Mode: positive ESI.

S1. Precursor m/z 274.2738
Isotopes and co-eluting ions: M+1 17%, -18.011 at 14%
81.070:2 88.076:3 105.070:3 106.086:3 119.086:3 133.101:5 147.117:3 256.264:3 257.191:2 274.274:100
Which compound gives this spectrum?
Composition C16H36NO2+; not identified further. Retention time: 284 s. CE 30.

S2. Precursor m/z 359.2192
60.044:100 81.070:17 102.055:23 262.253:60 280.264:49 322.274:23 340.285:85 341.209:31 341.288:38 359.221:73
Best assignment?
Composition C20H32NaO4+; not identified further. This ion alone may not settle the call. The spectrum may be mixed. Retention time: 284 s. CE 30.

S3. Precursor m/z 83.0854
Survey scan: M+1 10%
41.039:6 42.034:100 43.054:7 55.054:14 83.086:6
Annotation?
Composition C6H11+; not identified further. Much of the strong signal is not assigned to this ion. Retention time: 284 s. CE 30.

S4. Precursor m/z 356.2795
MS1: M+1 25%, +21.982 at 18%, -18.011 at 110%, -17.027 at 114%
69.070:18[C5H9+] 76.039:22 81.070:20[C6H9+] 83.085:17[C6H11+] 95.085:20[C7H11+] 105.070:52[C8H9+] 125.096:30[C8H13O+] 275.202:17 310.311:33 338.342:100
Annotation?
Ion formula probably C20H38NO4+. Retention time: 286 s. CE 30.

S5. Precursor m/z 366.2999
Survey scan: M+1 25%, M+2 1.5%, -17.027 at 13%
67.054:31[C5H7+] 81.070:50[C6H9+] 95.086:46[C7H11+] 107.086:40[C8H11+] 119.086:34[C9H11+] 121.101:34[C9H13+] 219.175:100[C15H23O+] 275.202:56 331.263:37[C22H35O2+] 349.274:88[C22H37O3+]
Which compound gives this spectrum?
Ion C22H40NO3+, likely [M+NH4]+ of C22H36O3; structure open. Retention time: 287 s. CE 30.

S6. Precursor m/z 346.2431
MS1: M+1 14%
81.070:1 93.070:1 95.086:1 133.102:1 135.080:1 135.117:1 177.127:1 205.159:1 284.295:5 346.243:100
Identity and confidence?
By mass alone: 135.117 C10H15+, 135.080 C9H11O+, 133.102 C10H13+, 95.086 C7H11+, 93.070 C7H9+, 81.070 C6H9+. Retention time: 287 s. CE 30.

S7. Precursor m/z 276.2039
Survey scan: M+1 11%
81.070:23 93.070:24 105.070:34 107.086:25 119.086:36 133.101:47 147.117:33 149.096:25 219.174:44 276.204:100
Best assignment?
Composition C18H27O2+; not identified further. Class: Fatty Acyls. What was isolated is the M+1 isotope of that ion. Retention time: 287 s. CE 30.

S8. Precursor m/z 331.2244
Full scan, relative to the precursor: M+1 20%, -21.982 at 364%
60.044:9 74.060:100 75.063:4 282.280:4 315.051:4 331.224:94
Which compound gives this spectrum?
Composition C19H32NaO3+; not identified further. This ion alone may not settle the call. Retention time: 288 s. CE 30.

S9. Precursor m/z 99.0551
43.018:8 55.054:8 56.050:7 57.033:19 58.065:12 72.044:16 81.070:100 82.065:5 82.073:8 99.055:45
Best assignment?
Ion formula probably C4H7N2O+. This spectrum alone may not be enough to confirm it. Retention time: 288 s. CE 30.

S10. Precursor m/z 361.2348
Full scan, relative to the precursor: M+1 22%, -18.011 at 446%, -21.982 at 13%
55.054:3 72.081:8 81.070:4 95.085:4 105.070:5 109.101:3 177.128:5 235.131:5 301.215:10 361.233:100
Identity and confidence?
Neutral losses: C2H4O2 to 301.215. By mass alone: 109.101 C8H13+, 105.070 C8H9+, 95.085 C7H11+, 81.070 C6H9+, 72.081 C4H10N+, 55.054 C4H7+. Retention time: 289 s. CE 30.

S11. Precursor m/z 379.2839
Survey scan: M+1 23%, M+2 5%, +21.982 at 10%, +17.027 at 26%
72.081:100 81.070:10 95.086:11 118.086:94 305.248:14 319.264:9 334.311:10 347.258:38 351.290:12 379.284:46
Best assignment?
Composition C23H39O4+; not identified further. A better scan would help confirm this. Much of the strong signal is not assigned to this ion. Retention time: 289 s. CE 30.

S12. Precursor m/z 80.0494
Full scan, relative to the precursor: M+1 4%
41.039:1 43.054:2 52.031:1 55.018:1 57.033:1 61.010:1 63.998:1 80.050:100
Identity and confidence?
Ion formula probably C5H6N+. Retention time: 290 s. CE 30.

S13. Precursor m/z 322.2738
62.060:34[C2H8NO+] 81.070:30[C6H9+] 95.086:30[C7H11+] 107.085:31[C8H11+] 121.101:28[C9H13+] 219.174:29[C15H23O+] 262.253:100[C18H32N+] 275.201:49 276.204:33 277.215:30[C18H29O2+]
Annotation?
A weak lead: NAE 18:3, C20H35NO2, [M+H]+. The spectrum may be mixed. Retention time: 291 s. CE 30.

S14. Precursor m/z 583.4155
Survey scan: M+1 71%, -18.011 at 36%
81.070:44[C6H9+] 93.070:41[C7H9+] 95.086:39[C7H11+] 119.086:56[C9H11+] 121.101:65[C9H13+] 133.101:55[C10H13+] 135.117:39[C10H15+] 145.101:53[C11H13+] 256.264:55 583.411:100[precursor]
What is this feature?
Ion C40H55O3+, likely [M+H]+ of C40H54O3; structure open. Class: Prenol lipids. Retention time: 291 s. CE 30.

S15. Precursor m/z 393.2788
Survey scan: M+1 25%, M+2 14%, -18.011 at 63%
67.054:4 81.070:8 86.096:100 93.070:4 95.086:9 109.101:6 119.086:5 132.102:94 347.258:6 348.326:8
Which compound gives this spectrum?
By mass alone: 132.102 C6H14NO2+, 109.101 C8H13+, 95.086 C7H11+, 86.096 C5H12N+, 81.070 C6H9+. Possible markers: 86.096 (leucine or isoleucine immonium). Retention time: 291 s. CE 30.

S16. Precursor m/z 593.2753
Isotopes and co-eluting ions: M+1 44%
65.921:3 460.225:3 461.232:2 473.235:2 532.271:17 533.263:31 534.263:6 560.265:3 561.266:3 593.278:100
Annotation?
Ion formula probably C35H37N4O5+. This ion alone may not settle the call. Retention time: 292 s. CE 30.

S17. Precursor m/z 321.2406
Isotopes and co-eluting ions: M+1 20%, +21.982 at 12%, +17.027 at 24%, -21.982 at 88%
67.054:11[C5H7+] 81.070:12[C6H9+] 93.070:8[C7H9+] 95.086:10[C7H11+] 107.086:9[C8H11+] 121.101:10[C9H13+] 133.101:7[C10H13+] 219.174:15[C15H23O+] 275.201:18 321.240:100[precursor]
What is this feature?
Ion C18H34NaO3+, likely [M+Na]+ of C18H34O3; structure open. Class: Fatty Acyls. This ion alone may not settle the call. Retention time: 293 s. CE 30.

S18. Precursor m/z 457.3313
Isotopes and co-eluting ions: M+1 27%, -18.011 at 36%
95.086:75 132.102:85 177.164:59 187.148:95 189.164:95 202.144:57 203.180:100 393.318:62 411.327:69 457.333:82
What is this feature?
Neutral losses: CH2O2 to 411.327. By mass alone: 132.102 C6H14NO2+, 95.086 C7H11+. Retention time: 294 s. CE 30.

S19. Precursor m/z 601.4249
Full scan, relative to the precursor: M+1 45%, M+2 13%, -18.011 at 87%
81.070:58[C6H9+] 93.070:47[C7H9+] 95.086:47[C7H11+] 107.086:51[C8H11+] 119.086:82[C9H11+] 121.101:62[C9H13+] 133.101:78[C10H13+] 145.101:73[C11H13+] 159.117:45[C12H15+] 568.427:100
Identity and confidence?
Composition C40H57O4+; not identified further. Class: Prenol lipids. Retention time: 295 s. CE 30.

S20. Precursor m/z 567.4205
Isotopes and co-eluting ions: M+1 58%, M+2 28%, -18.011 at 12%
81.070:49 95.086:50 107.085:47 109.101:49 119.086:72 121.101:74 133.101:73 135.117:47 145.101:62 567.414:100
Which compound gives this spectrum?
Formula candidates: C40H55O2+ 0.51. If right, neutral C40H54O2, [M+H]+. If C40H55O2+: assigned ions: 145.101 C11H13+, 135.117 C10H15+, 133.101 C10H13+, 121.101 C9H13+, 119.086 C9H11+, 109.101 C8H13+, 107.085 C8H11+, 95.086 C7H11+, 81.070 C6H9+. Retention time: 296 s. CE 30.

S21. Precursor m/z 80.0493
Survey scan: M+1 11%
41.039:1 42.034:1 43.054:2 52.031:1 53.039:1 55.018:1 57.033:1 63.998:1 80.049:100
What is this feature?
Ion formula probably C5H6N+. Retention time: 297 s. CE 30.

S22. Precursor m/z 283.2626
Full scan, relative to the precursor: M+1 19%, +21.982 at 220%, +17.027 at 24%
57.070:30[C4H9+] 69.070:45[C5H9+] 81.070:44[C6H9+] 83.085:53[C6H11+] 95.085:45[C7H11+] 97.101:35[C7H13+] 109.101:31[C8H13+] 219.212:30 247.233:65 265.244:100
Identity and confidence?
Composition C18H35O2+; not identified further. Retention time: 298 s. CE 30.

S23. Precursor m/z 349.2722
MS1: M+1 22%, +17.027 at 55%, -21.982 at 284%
81.070:4[C6H9+] 95.086:4[C7H11+] 107.086:3[C8H11+] 133.101:3[C10H13+] 179.143:11[C12H19O+] 219.174:15 247.206:6[C17H27O+] 275.201:7 293.212:5 349.272:100[precursor]
What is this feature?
Ion formula probably C20H38NaO3+. This ion alone may not settle the call. Retention time: 300 s. CE 30.

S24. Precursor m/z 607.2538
81.070:4[C6H9+] 89.060:9 133.086:5 307.262:6 503.244:6 519.242:7[C34H33NO4+•] 547.234:25[C33H31N4O4+] 548.240:10 579.258:10[C34H35N4O5+] 607.256:100[precursor]
Which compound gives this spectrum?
Ion formula probably C35H35N4O6+. The spectrum may be mixed. Retention time: 303 s. CE 30.

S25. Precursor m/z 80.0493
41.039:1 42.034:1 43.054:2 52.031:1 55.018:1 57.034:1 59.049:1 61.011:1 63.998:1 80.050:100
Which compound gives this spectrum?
Ion formula probably C5H6N+. Retention time: 304 s. CE 30.

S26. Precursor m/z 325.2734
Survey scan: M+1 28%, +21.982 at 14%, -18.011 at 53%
67.054:27[C5H7+] 71.086:51[C5H11+] 81.070:42[C6H9+] 95.086:41[C7H11+] 99.080:48[C6H11O+] 109.101:25[C8H13+] 135.117:21[C10H15+] 147.117:28[C11H15+] 261.221:28[C18H29O+] 279.232:100[C18H31O2+]
Identity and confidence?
Ion C20H37O3+, likely [M+H]+ of C20H36O3; structure open. Class: Fatty Acyls. Retention time: 305 s. CE 30.

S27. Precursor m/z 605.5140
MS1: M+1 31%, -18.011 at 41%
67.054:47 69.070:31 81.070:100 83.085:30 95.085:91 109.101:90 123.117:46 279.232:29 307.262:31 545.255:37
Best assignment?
By mass alone: 123.117 C9H15+, 109.101 C8H13+, 95.085 C7H11+, 83.085 C6H11+, 81.070 C6H9+, 69.070 C5H9+, 67.054 C5H7+. Retention time: 305 s. CE 30.

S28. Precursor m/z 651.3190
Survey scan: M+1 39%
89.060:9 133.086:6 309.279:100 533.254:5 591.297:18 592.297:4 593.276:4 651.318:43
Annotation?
Ion formula probably C38H43N4O6+. A better scan would help confirm this. Retention time: 307 s. CE 30.

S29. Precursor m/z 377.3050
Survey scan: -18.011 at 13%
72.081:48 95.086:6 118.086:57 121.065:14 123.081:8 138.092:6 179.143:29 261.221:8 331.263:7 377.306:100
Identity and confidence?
Ion formula probably C24H41O3+. This ion alone may not settle the call. Retention time: 308 s. CE 30.

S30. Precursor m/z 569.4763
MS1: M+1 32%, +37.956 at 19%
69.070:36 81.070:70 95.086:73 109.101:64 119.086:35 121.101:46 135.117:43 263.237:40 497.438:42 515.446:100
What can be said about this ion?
Formula candidates: C34H65O6+ 0.72. If right, neutral C34H64O6, [M+H]+. If C34H65O6+: assigned ions: 515.446 C34H59O3+, 263.237 C18H31O+, 135.117 C10H15+, 121.101 C9H13+, 119.086 C9H11+, 109.101 C8H13+, 95.086 C7H11+, 81.070 C6H9+, 69.070 C5H9+. Neutral losses: 3 H2O to 515.446. Retention time: 309 s. CE 30.

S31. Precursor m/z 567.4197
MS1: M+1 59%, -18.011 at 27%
81.070:42[C6H9+] 107.086:36[C8H11+] 109.101:52[C8H13+] 119.086:54[C9H11+] 121.101:54[C9H13+] 133.101:39[C10H13+] 135.117:37[C10H15+] 145.101:48[C11H13+] 283.265:54 567.422:100[precursor]
Best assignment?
Ion C40H55O2+, likely [M+H]+ of C40H54O2; structure open. Class: Prenol lipids. Retention time: 309 s. CE 30.
Candidates for C40H54O2 [M+H]+, with the chance of each: Diatoxanthin, CC(C#CC1=C(C)CC(O)CC1(C)C)=CC=CC(C)=CC=CC=C(C)C=CC=C(C)C=CC1=C(C)CC(O)CC1(C)C (0.10) | something else (0.90)

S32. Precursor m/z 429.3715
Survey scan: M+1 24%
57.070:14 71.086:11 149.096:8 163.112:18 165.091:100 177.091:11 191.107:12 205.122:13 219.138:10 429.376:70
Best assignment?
Formula candidates: C29H49O2+ 0.89. If C29H49O2+: fragment formulas: 219.138 C14H19O2+, 205.122 C13H17O2+, 191.107 C12H15O2+, 177.091 C11H13O2+, 165.091 C10H13O2+, 163.112 C11H15O+, 149.096 C10H13O+, 71.086 C5H11+, 57.070 C4H9+. Retention time: 309 s. CE 30.

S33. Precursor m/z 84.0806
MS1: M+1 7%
41.039:4 42.034:100[C2H4N+] 43.054:8[C3H7+] 84.081:12[precursor]
What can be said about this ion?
Ion C5H10N+, likely [M+H]+ of C5H9N; structure open. Class: Organonitrogen compounds. Retention time: 309 s. CE 30.
Candidates for C5H9N [M+H]+, with the chance of each: Isovaleronitrile, CC(C)CC#N (0.32) | something else (0.68)

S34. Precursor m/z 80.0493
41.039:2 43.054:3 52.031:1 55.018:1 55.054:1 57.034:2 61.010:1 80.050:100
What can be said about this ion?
Ion formula probably C5H6N+. Retention time: 313 s. CE 30.

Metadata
Species: Medicago sativa (alfalfa silage)
MS platform: Thermo Orbitrap Exploris 120
Method: positive mode
Material: alfalfa silage
Treatment: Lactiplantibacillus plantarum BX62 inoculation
Run details: chromatography: Reversed phase; Phenomenex Kinetex HILIC (50 x 2.1 mm, 2.6 μm); factor: BX62 inoculation; sample source: BX62 Silage
Study: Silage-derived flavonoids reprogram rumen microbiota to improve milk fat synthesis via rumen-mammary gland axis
